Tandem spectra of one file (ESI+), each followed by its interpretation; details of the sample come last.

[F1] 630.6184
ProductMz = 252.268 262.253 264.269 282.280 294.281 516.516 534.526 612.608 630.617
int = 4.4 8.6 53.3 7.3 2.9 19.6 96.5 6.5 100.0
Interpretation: Tentative composition C42H80NO2+. Likely class: Sphingolipids. Estimated probability 0.65. Observed at 8.5 min.
Peaks: 630.617 precursor; 612.608 C42H78NO+ loss of H2O; 534.526 C35H68NO2+ loss of C7H12; 516.516 C35H66NO+ loss of C7H14O; 282.280 C18H36NO+; 264.269 C18H34N+; 262.253 C18H32N+; 252.268 C17H34N+

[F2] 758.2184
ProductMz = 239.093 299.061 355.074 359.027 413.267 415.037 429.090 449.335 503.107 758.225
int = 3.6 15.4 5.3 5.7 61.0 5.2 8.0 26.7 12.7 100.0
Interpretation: Reads as siloxane background ion. This scan alone may not settle the call. Estimated probability 0.93. Observed at 8.6 min.

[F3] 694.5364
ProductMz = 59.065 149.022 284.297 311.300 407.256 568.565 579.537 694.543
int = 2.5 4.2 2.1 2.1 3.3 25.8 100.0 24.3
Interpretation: The ion is C37H77NO8P+. Observed at 8.6 min.

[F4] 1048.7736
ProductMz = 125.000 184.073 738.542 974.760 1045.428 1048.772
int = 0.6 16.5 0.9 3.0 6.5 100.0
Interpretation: Tentative composition C64H107NO8P+. Estimated probability 0.52. Observed at 8.6 min.
Peaks: 1048.772 precursor; 184.073 C5H15NO4P+

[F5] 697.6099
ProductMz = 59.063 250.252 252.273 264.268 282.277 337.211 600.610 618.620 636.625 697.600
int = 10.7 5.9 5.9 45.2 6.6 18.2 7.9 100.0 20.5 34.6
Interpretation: The ion is C41H81N2O6+. Another ion of the same compound would help confirm this. Observed at 8.7 min.

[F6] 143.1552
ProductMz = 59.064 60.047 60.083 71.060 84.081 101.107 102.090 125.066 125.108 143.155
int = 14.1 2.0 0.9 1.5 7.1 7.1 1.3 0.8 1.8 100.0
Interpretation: Likely formula C8H18N2 ([M+H]+, ion C8H19N2+). Observed at 8.7 min.

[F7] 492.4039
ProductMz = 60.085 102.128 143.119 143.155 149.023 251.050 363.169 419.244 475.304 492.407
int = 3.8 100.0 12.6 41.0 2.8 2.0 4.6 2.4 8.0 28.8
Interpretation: Fragments with one fitting formula: 143.155 C8H19N2+, 102.128 C6H16N+. Observed at 8.7 min.

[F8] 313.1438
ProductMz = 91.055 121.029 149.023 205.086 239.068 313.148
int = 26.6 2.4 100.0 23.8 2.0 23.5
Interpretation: Likely Benzyl butyl phthalate, CCCCOC(=O)c1ccccc1C(=O)OCc1ccccc1 or a close isomer (C19H20O4, [M+H]+). Likely class: Benzene and substituted derivatives. Estimated probability 0.81. Observed at 8.8 min.
Peaks: 313.148 precursor; 205.086 C12H13O3+ loss of C7H8O; 149.023 C8H5O3+ loss of C11H16O; 91.055 C7H7+
Ranked candidates for C19H20O4 [M+H]+: Benzyl butyl phthalate, CCCCOC(=O)c1ccccc1C(=O)OCc1ccccc1: 0.45; something else: 0.55

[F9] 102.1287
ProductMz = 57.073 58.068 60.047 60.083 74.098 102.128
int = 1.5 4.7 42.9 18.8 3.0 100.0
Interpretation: Tentative composition C6H16N+. Observed at 8.8 min.

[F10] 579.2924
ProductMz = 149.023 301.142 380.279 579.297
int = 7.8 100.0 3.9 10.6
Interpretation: Tentative composition C32H44NaO8+. Estimated probability 0.81. Observed at 8.8 min.
Peaks: 579.297 precursor; 149.023 C8H5O3+

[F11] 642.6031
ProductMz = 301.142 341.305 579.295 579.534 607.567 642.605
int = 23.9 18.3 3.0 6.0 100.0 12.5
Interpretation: Tentative composition C39H80NO5+. Observed at 8.8 min.
Peaks: 642.605 precursor; 607.567 C39H75O4+ loss of H2O + NH3; 579.534 C37H71O4+ loss of C2H9NO; 341.305 C21H41O3+

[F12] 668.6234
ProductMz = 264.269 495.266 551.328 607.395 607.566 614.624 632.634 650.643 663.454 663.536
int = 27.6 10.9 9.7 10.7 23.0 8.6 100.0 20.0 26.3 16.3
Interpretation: Tentative composition C41H82NO5+. This scan alone may not settle the call. Much of the strong signal is not assigned to this ion. Observed at 8.9 min.

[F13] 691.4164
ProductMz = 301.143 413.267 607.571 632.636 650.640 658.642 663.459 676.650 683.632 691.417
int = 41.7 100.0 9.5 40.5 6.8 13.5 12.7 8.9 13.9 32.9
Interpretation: Likely formula C40H60O8 ([M+Na]+, ion C40H60NaO8+). This scan alone may not settle the call. Estimated probability 0.73. Observed at 8.9 min.
Ranked candidates for C40H60O8 [M+Na]+: CCC(C)C(=O)c1c(O)c(CC=C(C)C)c(O)c(C(CCCCC(C)C)c2c(O)c(CC=C(C)C)c(O)c(C(O)C(C)CC)c2O)c1O (in silico): 0.11; something else: 0.89

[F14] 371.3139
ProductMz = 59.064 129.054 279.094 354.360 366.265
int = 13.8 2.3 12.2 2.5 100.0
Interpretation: Tentative composition C22H43O4+. Much of the strong signal is not assigned to this ion. Observed at 8.9 min.

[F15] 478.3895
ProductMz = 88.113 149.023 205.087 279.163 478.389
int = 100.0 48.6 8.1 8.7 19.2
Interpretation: Tentative composition C29H52NO4+. Estimated probability 0.68. Observed at 9.0 min.
Peaks: 478.389 precursor; 205.087 C12H13O3+; 149.023 C8H5O3+; 88.113 C5H14N+

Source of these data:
Sample origin: Mus musculus
Run details: time: 1 year old; method: QTOF positive mode; sex: male; genotype: ABCA1/ABCG1 double knockout, RPE specific (Tyrosinase Cre); material: retinal tissue
Data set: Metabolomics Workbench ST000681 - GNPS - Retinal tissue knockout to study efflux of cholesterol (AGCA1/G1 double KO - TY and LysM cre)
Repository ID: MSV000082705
